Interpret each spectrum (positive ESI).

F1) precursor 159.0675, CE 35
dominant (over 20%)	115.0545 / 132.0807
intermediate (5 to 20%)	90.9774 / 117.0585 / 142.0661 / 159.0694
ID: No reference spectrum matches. No confident formula. Low-mass fragments fit 115.0545 C9H7+.

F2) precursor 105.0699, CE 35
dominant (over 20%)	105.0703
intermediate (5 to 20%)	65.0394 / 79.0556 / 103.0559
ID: Composition C8H9+; not identified further. Possibly formed in the source.

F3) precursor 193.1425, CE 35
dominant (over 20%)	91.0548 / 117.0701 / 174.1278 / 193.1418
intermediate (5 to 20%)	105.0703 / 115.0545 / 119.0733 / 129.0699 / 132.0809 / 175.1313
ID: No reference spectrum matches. No confident formula.

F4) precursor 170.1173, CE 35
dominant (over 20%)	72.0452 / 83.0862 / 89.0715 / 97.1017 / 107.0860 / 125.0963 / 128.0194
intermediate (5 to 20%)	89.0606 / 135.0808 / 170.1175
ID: Composition C9H16NO2+; not identified further. This ion alone may not settle the call. (p = 0.94).
Fragment ions: 170.1175 C9H16NO2+ precursor; 135.0808 C9H11O+ (loss of H2O + NH3); 125.0963 C8H13O+ (loss of CH3NO); 107.0860 C8H11+ (loss of CH5NO2); 97.1017 C7H13+ (loss of C2H3NO2); 83.0862 C6H11+ (loss of C3H5NO2); 72.0452 C3H6NO+ (loss of C6H10O)

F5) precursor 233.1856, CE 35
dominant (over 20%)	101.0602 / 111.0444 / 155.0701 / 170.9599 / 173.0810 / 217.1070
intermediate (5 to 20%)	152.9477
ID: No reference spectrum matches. No confident formula.

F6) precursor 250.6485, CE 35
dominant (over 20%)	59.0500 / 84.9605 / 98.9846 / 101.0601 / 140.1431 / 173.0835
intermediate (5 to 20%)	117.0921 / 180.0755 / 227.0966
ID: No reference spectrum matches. No confident formula.

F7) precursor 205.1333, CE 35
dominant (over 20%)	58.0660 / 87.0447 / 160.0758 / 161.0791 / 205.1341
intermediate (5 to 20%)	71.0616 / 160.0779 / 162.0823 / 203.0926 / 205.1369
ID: Best ion formula, uncertain: C12H17N2O+. This spectrum alone may not be enough to confirm it. (p = 0.63).
Fragment ions: 205.1341 C12H17N2O+ precursor; 160.0758 C10H10NO+ (loss of C2H7N); 58.0660 C3H8N+

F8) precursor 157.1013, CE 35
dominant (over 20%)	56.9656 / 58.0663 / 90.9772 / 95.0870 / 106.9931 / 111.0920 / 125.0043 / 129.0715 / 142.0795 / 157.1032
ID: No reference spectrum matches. No confident formula.

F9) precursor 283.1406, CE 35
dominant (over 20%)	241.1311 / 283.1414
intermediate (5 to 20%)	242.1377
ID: Ion C15H20N2NaO2+, likely [M+Na]+ of C15H20N2O2; structure open. This ion alone may not settle the call. (p = 0.82).
Fragment ions: 283.1414 C15H20N2NaO2+ precursor; 241.1311 C13H18N2NaO+ (loss of C2H2O)

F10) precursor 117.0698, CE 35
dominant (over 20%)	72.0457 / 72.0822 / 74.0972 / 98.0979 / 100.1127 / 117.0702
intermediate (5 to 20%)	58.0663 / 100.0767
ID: Best ion formula, uncertain: C9H9+. This ion alone may not settle the call. Much of the strong signal is not assigned to this ion.

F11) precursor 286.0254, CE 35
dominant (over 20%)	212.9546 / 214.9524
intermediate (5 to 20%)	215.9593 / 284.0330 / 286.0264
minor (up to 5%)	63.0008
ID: Likely inorganic or metal-containing ion. (p = 0.80).

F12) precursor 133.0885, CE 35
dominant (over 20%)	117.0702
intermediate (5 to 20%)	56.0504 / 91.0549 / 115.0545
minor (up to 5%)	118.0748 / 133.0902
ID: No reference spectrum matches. No confident formula. Low-mass fragments fit 117.0702 C9H9+.

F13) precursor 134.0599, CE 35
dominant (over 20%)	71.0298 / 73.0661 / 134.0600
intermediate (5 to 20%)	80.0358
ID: Best ion formula, uncertain: C8H8NO+.

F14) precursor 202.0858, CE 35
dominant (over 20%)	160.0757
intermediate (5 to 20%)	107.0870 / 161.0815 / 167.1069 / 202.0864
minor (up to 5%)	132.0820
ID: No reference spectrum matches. Tentative formulas, best first: C12H12NO2+ (47% of fragment height). Mass differences fit C2H2O to 160.0757.

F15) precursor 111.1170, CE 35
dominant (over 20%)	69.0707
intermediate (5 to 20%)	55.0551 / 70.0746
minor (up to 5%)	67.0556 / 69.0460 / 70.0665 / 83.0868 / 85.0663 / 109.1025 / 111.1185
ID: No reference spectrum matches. No confident formula. Mass differences fit C3H6 to 69.0707, C4H8 to 55.0551.

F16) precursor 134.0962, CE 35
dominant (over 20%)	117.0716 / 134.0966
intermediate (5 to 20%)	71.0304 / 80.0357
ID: Best ion formula, uncertain: C9H12N+.

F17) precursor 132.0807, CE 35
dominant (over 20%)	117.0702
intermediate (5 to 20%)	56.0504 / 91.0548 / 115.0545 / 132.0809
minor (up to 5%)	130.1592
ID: Composition C9H10N+; not identified further.

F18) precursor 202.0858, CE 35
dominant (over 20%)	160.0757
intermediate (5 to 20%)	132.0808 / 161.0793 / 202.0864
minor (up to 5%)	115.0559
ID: Best ion formula, uncertain: C12H12NO2+. (p = 0.50).
Fragment ions: 202.0864 C12H12NO2+ precursor; 160.0757 C10H10NO+ (loss of C2H2O); 132.0808 C9H10N+ (loss of C3H2O2)

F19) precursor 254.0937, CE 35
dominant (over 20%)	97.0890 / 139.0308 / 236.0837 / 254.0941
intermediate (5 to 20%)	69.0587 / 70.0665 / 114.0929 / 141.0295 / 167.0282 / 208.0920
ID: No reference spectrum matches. Tentative formulas, best first: C13H17ClNO2+ (37% of fragment height). Top candidate: [M+H]+ of C13H16ClNO2. Under C13H17ClNO2+: fragments: 236.0837 C13H15ClNO+, 139.0308 C8H8Cl+. Mass differences fit H2O to 236.0837.

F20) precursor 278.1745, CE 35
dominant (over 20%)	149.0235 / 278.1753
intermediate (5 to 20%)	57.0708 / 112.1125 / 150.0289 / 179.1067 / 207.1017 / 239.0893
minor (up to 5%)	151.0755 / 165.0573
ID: Best ion formula, uncertain: C16H24NO3+. (p = 0.69).
Fragment ions: 278.1753 C16H24NO3+ precursor; 207.1017 C12H15O3+ (loss of C4H9N); 179.1067 C11H15O2+ (loss of C5H9NO); 151.0755 C9H11O2+; 149.0235 C8H5O3+; 112.1125 C7H14N+; 57.0708 C4H9+

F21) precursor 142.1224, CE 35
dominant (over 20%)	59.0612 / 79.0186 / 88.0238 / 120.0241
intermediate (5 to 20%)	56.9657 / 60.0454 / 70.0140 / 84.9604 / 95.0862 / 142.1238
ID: Composition C8H16NO+; not identified further. Much of the strong signal is not assigned to this ion.

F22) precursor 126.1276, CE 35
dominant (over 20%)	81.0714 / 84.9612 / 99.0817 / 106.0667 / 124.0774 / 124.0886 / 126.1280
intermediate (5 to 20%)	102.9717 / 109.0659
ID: Best ion formula, uncertain: C8H16N+. This spectrum alone may not be enough to confirm it. Much of the strong signal is not assigned to this ion.

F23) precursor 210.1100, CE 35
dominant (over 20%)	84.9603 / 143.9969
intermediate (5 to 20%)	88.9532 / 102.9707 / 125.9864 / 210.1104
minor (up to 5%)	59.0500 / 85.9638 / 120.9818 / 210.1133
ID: Composition C9H17NNaO3+; not identified further. This ion alone may not settle the call. Much of the strong signal is not assigned to this ion.

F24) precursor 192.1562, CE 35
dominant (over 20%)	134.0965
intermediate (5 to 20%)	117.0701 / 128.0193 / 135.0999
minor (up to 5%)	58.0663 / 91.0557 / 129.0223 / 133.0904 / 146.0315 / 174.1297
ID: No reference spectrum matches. No confident formula.

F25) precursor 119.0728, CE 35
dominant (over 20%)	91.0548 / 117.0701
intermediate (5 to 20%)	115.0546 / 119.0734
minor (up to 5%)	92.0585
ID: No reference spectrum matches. No confident formula.

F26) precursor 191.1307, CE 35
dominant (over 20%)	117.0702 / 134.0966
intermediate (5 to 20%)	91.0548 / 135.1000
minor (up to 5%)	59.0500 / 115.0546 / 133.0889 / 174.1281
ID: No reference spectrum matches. No confident formula. Low-mass fragments fit 134.0966 C9H12N+, 117.0702 C9H9+.

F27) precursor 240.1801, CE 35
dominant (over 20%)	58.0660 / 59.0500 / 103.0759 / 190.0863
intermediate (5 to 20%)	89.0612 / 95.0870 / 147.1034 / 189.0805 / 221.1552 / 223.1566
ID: Best ion formula, uncertain: C10H26NO5+. This spectrum alone may not be enough to confirm it. (p = 0.66).
Fragment ions: 103.0759 C5H11O2+; 59.0500 C3H7O+

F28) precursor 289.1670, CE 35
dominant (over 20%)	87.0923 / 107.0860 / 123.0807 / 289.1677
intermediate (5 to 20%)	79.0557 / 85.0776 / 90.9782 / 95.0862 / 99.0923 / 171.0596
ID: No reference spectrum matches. No confident formula. Low-mass fragments fit 123.0807 C8H11O+, 107.0860 C8H11+.

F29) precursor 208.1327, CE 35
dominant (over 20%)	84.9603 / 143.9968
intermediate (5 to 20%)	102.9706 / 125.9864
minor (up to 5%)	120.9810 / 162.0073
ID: Best ion formula, uncertain: C12H18NO2+. This spectrum alone may not be enough to confirm it. Much of the strong signal is not assigned to this ion.

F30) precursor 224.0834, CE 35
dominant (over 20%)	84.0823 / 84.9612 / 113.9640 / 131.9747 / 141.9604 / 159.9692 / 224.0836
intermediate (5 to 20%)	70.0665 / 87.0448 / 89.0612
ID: Best ion formula, uncertain: C12H15ClNO+. This spectrum alone may not be enough to confirm it. Much of the strong signal is not assigned to this ion.

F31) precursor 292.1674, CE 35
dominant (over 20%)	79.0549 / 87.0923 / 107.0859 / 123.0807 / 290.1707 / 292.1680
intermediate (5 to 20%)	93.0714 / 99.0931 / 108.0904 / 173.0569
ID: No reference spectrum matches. No confident formula. Low-mass fragments fit 123.0807 C8H11O+, 107.0859 C8H11+.

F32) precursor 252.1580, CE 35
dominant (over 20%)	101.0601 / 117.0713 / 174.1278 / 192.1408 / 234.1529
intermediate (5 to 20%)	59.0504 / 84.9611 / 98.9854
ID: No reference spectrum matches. No confident formula. Low-mass fragments fit 174.1278 C12H16N+, 101.0601 C5H9O2+.

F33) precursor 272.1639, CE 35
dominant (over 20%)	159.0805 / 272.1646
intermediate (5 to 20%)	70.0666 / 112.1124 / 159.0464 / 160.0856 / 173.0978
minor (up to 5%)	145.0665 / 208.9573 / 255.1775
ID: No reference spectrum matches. Tentative formulas, best first: C17H22NO2+ (40% of fragment height). Top candidate: [M+H]+ of C17H21NO2. Under C17H22NO2+: fragments: 159.0805 C11H11O+, 112.1124 C7H14N+.

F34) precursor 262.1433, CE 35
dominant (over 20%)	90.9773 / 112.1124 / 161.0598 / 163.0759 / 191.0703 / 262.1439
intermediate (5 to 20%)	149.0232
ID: [M+H]+ of C15H19NO3; best candidate, uncertain: MDPBP, CCC(C(=O)c1ccc2c(c1)OCO2)N1CCCC1. (p = 0.55).
Structure candidates for C15H19NO3 [M+H]+, most likely first: MDPBP, CCC(C(=O)c1ccc2c(c1)OCO2)N1CCCC1, p=0.55; other, p=0.45
Fragment ions: 262.1439 C15H20NO3+ precursor; 191.0703 C11H11O3+ (loss of C4H9N); 163.0759 C10H11O2+ (loss of C5H9NO); 161.0598 C10H9O2+; 149.0232 C8H5O3+; 112.1124 C7H14N+
